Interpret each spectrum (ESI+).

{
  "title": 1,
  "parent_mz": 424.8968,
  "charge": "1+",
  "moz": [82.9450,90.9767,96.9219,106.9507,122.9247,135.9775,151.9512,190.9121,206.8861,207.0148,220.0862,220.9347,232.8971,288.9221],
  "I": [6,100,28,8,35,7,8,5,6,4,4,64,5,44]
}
Likely inorganic or metal-containing ion. This scan alone may not settle the call. Estimated probability 0.78. Elutes at 0.6 min.

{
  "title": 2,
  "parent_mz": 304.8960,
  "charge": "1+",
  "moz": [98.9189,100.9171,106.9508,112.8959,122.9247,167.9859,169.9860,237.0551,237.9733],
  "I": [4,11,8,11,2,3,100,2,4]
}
Likely inorganic or metal-containing ion. Estimated probability 0.80. Elutes at 0.6 min.

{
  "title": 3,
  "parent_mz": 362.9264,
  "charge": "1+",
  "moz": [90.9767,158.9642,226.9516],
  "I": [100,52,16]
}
Reads as salt cluster ion (C5H5O10Na6+). Estimated probability 0.94. Elutes at 0.6 min.

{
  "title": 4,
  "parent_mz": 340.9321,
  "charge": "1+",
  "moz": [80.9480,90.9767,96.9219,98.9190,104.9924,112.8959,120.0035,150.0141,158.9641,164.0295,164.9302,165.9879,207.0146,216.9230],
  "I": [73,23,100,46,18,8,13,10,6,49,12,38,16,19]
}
Likely inorganic or metal-containing ion. This scan alone may not settle the call. Estimated probability 0.78. Elutes at 0.6 min.

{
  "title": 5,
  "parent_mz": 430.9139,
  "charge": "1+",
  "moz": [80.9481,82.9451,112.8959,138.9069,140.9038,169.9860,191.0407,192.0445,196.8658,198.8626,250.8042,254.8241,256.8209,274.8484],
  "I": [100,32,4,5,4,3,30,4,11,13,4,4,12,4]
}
Likely inorganic or metal-containing ion. Estimated probability 0.80. Elutes at 0.6 min.

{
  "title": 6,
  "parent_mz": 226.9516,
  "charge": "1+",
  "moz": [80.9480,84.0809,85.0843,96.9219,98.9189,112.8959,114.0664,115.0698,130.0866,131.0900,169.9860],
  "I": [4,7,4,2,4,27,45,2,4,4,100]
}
No annotation. Elutes at 0.6 min.

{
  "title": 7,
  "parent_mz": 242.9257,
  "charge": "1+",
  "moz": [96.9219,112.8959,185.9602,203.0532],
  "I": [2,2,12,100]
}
Likely inorganic or metal-containing ion. This scan alone may not settle the call. Estimated probability 0.78. Elutes at 0.6 min.

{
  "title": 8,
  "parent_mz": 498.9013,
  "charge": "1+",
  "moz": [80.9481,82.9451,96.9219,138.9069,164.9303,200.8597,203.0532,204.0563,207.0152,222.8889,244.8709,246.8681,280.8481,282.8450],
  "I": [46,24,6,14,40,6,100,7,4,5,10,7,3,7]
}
Likely inorganic or metal-containing ion. Estimated probability 0.80. Elutes at 0.6 min.

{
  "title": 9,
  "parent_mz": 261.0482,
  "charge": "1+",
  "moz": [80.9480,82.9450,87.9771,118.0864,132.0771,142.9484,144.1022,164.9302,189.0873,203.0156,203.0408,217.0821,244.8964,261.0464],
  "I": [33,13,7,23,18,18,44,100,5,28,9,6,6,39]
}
No confident match or formula. Elutes at 0.7 min.

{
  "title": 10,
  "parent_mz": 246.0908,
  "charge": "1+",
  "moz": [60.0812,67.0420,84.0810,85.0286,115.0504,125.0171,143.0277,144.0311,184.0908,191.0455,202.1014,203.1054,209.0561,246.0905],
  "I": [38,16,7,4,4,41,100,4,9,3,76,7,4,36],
  "label": ["C3H10N+","","C5H10N+","C4H5O2+","","C5H5N2S+","C5H7N2OS+","","C8H14N3S+","","C8H16N3OS+","","","C9H16N3O3S+ (precursor)"]
}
C9H16N3O3S+; most likely C9H16N3O3S as [M]+. No structure assigned. Estimated probability 0.71. Elutes at 0.7 min.

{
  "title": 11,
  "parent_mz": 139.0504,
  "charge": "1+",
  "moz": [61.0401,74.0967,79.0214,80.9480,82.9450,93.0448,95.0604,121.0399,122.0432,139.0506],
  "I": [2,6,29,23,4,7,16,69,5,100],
  "label": ["","","","","","C5H5N2+","C5H7N2+","C6H5N2O+","","C6H7N2O2+ (precursor)"]
}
Likely Urocanic acid, O=C(O)C=Cc1cnc[nH]1 (C6H6N2O2, [M+H]+). Estimated probability 0.84. Elutes at 0.7 min.
Possible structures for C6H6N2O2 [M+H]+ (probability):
  Urocanic acid, O=C(O)C=Cc1cnc[nH]1, p=0.84
  other, p=0.16

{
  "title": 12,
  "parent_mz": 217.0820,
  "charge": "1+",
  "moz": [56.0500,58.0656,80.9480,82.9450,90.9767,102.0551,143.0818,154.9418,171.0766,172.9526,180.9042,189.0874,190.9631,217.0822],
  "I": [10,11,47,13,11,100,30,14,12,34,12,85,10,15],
  "label": ["C3H6N+","C3H8N+","","","","C4H8NO2+","C6H11N2O2+","","C7H11N2O3+","","","C7H13N2O4+","","C8H13N2O5+ (precursor)"]
}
C8H13N2O5+; most likely C8H12N2O5 as [M+H]+. No structure assigned. Likely class: Carboxylic acids and derivatives. Estimated probability 0.80. Elutes at 0.7 min.
Possible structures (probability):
  Ethylenediaminetriacetic acid, O=C(O)CNCCN(CC(=O)O)CC(=O)O as [M+H-H2O]+, p=0.06
  2-[4-(carboxymethyl)-3-oxopiperazin-1-yl]acetic acid, O=C(O)CN1CCN(CC(=O)O)C(=O)C1 as [M+H]+, p=0.04
  other, p=0.90

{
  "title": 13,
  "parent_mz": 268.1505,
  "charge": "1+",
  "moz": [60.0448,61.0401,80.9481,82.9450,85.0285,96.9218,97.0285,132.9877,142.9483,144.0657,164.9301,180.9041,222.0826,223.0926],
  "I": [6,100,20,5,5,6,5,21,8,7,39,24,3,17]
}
Losses from the precursor: C2H7N to 223.0926. Small ions: 144.0657 C6H10NO3+, 85.0285 C4H5O2+, 60.0448 C2H6NO+. Elutes at 0.7 min.

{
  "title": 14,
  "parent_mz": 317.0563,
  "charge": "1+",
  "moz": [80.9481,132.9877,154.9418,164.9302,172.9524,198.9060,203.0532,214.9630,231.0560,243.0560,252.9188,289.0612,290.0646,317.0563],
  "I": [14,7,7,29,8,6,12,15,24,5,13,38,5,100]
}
Losses from the precursor: CO to 289.0612, C2H2O3 to 243.0560, C3H2O3 to 231.0560. Elutes at 0.7 min.

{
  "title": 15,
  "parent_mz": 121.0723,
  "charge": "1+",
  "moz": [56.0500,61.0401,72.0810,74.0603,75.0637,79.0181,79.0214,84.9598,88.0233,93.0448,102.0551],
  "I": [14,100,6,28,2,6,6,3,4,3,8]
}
Tentative composition C2H9N4O2+. This scan alone may not settle the call. Estimated probability 0.88. Elutes at 0.7 min.

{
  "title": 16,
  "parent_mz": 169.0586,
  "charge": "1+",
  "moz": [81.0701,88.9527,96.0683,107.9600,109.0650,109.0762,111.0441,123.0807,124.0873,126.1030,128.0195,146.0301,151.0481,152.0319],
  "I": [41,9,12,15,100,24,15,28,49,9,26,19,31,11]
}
Tentative composition C5H10N2NaO3+. Some main peaks are unassigned, so the spectrum may be mixed. Elutes at 0.8 min.

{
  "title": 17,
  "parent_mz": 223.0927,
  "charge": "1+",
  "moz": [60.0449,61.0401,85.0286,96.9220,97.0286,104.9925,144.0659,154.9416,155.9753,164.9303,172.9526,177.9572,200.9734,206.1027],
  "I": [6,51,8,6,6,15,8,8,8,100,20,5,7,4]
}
C7H15N2O6+; most likely C7H14N2O6 as [M+H]+. No structure assigned. Some main peaks are unassigned, so the spectrum may be mixed. Elutes at 0.8 min.

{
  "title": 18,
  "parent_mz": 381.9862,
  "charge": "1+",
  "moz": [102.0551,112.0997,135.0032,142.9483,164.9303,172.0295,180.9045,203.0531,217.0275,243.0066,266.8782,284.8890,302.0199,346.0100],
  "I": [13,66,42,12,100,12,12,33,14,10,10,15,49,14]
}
Losses from the precursor: HCl to 346.0100, HPO3 to 302.0199. Small ions: 102.0551 C4H8NO2+. Elutes at 0.8 min.

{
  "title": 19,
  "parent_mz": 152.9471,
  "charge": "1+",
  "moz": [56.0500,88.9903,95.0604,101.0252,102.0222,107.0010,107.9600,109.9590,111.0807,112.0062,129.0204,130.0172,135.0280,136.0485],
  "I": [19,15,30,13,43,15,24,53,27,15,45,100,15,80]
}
No confident match or formula. Elutes at 0.8 min.

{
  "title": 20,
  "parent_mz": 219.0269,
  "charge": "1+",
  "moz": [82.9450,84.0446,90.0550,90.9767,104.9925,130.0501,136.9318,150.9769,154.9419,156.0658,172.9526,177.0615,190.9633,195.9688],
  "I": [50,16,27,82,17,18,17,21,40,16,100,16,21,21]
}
Likely inorganic or metal-containing ion. Estimated probability 0.80. Elutes at 0.8 min.

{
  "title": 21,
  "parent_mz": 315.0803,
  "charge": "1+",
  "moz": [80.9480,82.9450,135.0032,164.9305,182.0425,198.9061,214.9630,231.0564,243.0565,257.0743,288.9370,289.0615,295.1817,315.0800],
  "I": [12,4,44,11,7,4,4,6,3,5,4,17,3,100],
  "label": ["","","C2H3N2O5+","","C6H9NNaO4+","","","","","C8H14N2NaO6+","","","","C10H16N2NaO8+ (precursor)"]
}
Likely EDTA, O=C(O)CN(CCN(CC(=O)O)CC(=O)O)CC(=O)O (C10H16N2O8, [M+Na]+). Estimated probability 0.78. Elutes at 0.8 min.
Possible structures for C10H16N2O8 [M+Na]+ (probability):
  EDTA, O=C(O)CN(CCN(CC(=O)O)CC(=O)O)CC(=O)O, p=0.78
  O=CC(O)N(CCN(CC(=O)O)CC(=O)O)CC(=O)O, p=0.05
  CC(=O)ON(CCN(CC(=O)O)CC(=O)O)CC(=O)O, p=0.04
  O=COCN(CCN(CC(=O)O)CC(=O)O)CC(=O)O, p=0.03
  other, p=0.10

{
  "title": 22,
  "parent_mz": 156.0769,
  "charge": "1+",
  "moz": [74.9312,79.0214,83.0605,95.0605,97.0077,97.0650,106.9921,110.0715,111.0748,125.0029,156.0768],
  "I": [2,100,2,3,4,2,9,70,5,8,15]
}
Ion formula C6H10N3O2+; adduct and structure open. This scan alone may not settle the call. Some main peaks are unassigned, so the spectrum may be mixed. Elutes at 0.8 min.

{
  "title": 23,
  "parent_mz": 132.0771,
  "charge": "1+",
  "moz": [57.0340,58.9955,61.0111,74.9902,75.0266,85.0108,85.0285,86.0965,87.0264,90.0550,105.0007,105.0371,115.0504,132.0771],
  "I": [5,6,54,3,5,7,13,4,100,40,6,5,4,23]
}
Ion formula C4H10N3O2+; adduct and structure open. Some main peaks are unassigned, so the spectrum may be mixed. Elutes at 0.8 min.

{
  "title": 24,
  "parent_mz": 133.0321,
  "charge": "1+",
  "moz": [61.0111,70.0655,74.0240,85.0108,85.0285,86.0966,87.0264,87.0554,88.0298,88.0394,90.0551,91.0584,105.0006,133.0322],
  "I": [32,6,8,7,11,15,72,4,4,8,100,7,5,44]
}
Losses from the precursor: CH2O2 to 87.0264, CH4S to 85.0285. Small ions: 85.0285 C4H5O2+. Elutes at 0.9 min.

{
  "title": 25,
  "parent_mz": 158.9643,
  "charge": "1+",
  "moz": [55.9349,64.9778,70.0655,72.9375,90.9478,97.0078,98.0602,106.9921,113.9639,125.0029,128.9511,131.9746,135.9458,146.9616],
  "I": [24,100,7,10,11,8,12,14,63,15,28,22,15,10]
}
Likely inorganic or metal-containing ion. Estimated probability 0.80. Elutes at 0.9 min.

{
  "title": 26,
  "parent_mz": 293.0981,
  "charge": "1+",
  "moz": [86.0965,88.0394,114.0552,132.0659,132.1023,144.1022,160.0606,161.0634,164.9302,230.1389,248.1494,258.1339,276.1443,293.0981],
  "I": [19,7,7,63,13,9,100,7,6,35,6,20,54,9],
  "label": ["C5H12N+","C3H6NO2+","C5H8NO2+","C5H10NO3+","C6H14NO2+","C7H14NO2+","C6H10NO4+","","","","","","","C10H17N2O8+ (precursor)"]
}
Likely EDTA, O=C(O)CN(CCN(CC(=O)O)CC(=O)O)CC(=O)O (C10H16N2O8, [M+H]+). Estimated probability 0.85. Elutes at 0.9 min.
Possible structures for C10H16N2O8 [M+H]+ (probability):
  EDTA, O=C(O)CN(CCN(CC(=O)O)CC(=O)O)CC(=O)O, p=0.85
  other, p=0.15

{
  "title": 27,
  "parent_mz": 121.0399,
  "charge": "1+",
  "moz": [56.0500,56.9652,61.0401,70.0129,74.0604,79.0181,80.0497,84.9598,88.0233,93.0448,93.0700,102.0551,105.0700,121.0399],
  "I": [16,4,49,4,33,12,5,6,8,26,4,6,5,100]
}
Tentative composition C6H5N2O+. Elutes at 0.9 min.

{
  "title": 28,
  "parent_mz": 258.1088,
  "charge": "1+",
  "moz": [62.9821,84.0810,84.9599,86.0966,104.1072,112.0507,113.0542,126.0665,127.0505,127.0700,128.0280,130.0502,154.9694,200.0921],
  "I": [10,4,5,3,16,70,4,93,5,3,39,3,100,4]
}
C10H16N3O5+; most likely C10H15N3O5 as [M+H]+. No structure assigned. Elutes at 0.9 min.

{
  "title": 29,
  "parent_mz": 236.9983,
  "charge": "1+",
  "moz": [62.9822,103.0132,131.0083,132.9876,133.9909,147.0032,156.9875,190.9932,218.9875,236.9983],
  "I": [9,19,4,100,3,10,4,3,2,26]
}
Likely inorganic or metal-containing ion. This scan alone may not settle the call. Estimated probability 0.78. Elutes at 0.9 min.

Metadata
Species: Rattus norvegicus
MS platform: Q Exactive
Sample: sex: female
Project: Nicotine Feeding Response Metabolomics
